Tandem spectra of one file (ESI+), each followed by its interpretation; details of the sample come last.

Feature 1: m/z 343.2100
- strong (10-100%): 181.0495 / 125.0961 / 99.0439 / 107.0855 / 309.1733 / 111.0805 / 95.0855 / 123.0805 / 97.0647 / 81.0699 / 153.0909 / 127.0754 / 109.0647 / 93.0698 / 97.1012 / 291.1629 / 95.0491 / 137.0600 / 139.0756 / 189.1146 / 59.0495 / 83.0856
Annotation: Likely formula C18H30O6 ([M+H]+, ion C18H31O6+). A better scan would help confirm this. Elutes at 179 s.
Peaks:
181.0495 = C9H9O4+
153.0909 = C9H13O2+
139.0756 = C8H11O2+
137.0600 = C8H9O2+
127.0754 = C7H11O2+
111.0805 = C7H11O+
109.0647 = C7H9O+
107.0855 = C8H11+
99.0439 = C5H7O2+
97.1012 = C7H13+
97.0647 = C6H9O+
95.0855 = C7H11+
95.0491 = C6H7O+
93.0698 = C7H9+
83.0856 = C6H11+
81.0699 = C6H9+
59.0495 = C3H7O+

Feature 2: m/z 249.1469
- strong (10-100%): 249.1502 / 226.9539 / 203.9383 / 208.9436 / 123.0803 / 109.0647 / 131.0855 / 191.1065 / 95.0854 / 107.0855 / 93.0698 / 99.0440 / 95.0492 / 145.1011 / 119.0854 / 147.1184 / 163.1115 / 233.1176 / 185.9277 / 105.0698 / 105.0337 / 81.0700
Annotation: The ion is C15H21O3+. Elutes at 179 s.

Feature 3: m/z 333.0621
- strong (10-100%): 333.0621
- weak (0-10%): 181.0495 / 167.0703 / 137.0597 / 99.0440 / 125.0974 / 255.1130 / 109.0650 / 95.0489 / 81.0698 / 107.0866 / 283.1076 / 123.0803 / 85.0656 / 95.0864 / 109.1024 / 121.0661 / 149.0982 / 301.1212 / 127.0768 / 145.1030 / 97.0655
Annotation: Best ion formula, uncertain: C12H14N4NaO4S+. Another ion of the same compound would help confirm this. Elutes at 179 s.
Peaks:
333.0621 = C12H14N4NaO4S+ precursor
167.0703 = C9H11O3+
137.0597 = C8H9O2+
109.1024 = C8H13+
109.0650 = C7H9O+
107.0866 = C8H11+
99.0440 = C5H7O2+
97.0655 = C6H9O+
95.0864 = C7H11+
95.0489 = C6H7O+
85.0656 = C5H9O+
81.0698 = C6H9+

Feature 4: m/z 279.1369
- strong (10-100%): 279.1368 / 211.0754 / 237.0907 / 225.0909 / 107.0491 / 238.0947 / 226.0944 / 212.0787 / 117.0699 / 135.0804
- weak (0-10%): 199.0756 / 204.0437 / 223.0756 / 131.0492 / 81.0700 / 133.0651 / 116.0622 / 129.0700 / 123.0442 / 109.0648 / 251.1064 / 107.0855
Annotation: Likely formula C19H18O2 ([M+H]+, ion C19H19O2+). Elutes at 180 s.
Ranked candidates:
Oc1ccc2cc1Oc1ccc(cc1)CCC=CC=CC2 as [M+H]+ 30%
Oc1ccc2cc1Oc1ccc(cc1)CCC=CC(O)CC2 as [M+H-H2O]+ 5%
other 65%
Peaks:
279.1368 = C19H19O2+ precursor
251.1064 = C17H15O2+ (loss of C2H4)
237.0907 = C16H13O2+ (loss of C3H6)
225.0909 = C15H13O2+ (loss of C4H6)
223.0756 = C15H11O2+ (loss of C4H8)
211.0754 = C14H11O2+ (loss of C5H8)
199.0756 = C13H11O2+ (loss of C6H8)
133.0651 = C9H9O+
131.0492 = C9H7O+
129.0700 = C10H9+
123.0442 = C7H7O2+
117.0699 = C9H9+
109.0648 = C7H9O+
107.0855 = C8H11+
107.0491 = C7H7O+
81.0700 = C6H9+

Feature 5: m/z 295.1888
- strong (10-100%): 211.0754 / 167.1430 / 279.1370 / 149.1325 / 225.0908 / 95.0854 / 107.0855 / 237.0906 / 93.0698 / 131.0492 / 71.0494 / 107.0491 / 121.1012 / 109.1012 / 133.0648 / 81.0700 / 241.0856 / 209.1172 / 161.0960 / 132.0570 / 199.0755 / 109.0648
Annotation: Likely formula C17H26O4 ([M+H]+, ion C17H27O4+). Elutes at 180 s.
Peaks:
209.1172 = C12H17O3+ (loss of C5H10O)
167.1430 = C11H19O+
161.0960 = C11H13O+
149.1325 = C11H17+
133.0648 = C9H9O+
131.0492 = C9H7O+
109.1012 = C8H13+
109.0648 = C7H9O+
107.0855 = C8H11+
107.0491 = C7H7O+
95.0854 = C7H11+
93.0698 = C7H9+
81.0700 = C6H9+
71.0494 = C4H7O+

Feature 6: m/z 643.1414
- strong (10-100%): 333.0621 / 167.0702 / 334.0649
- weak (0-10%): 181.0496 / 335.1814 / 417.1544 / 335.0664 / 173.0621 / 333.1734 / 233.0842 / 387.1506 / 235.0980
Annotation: Tentatively Sulfadimethoxine, COc1cc(NS(=O)(=O)c2ccc(N)cc2)nc(OC)n1 (C12H14N4O4S, [2M+Na]+). Another ion of the same compound would help confirm this. Elutes at 180 s.

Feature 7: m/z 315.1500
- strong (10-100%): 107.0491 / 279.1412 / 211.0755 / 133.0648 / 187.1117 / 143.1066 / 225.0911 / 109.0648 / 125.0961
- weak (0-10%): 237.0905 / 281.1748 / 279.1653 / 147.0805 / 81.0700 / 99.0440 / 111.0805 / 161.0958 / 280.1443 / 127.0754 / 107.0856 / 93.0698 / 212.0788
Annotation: Formula candidates: C19H24O2P+ (85% of fragment height). Low-mass fragments fit 107.0856 C8H11+, 93.0698 C7H9+, 81.0700 C6H9+. Elutes at 181 s.

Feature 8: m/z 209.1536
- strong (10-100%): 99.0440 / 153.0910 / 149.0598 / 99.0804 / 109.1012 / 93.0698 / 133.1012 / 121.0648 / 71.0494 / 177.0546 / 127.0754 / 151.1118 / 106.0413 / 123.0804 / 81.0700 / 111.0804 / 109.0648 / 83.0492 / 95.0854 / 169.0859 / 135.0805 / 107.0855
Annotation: Likely formula C13H20O2 ([M+H]+, ion C13H21O2+). Elutes at 182 s.
Peaks:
153.0910 = C9H13O2+ (loss of C4H8)
151.1118 = C10H15O+ (loss of C3H6O)
133.1012 = C10H13+ (loss of C3H8O2)
127.0754 = C7H11O2+ (loss of C6H10)
121.0648 = C8H9O+ (loss of C5H12O)
111.0804 = C7H11O+ (loss of C6H10O)
109.1012 = C8H13+
109.0648 = C7H9O+
107.0855 = C8H11+
99.0804 = C6H11O+
99.0440 = C5H7O2+
95.0854 = C7H11+
93.0698 = C7H9+
83.0492 = C5H7O+
81.0700 = C6H9+
71.0494 = C4H7O+

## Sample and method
Organism: Homo sapiens
MS platform: Q Exactive
Preparation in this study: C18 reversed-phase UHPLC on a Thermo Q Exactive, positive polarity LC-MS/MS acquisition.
This injection: method: C18 RP-UHPLC, positive mode, Q Exactive; material: feces
Dataset: ONR HumanStudy
MassIVE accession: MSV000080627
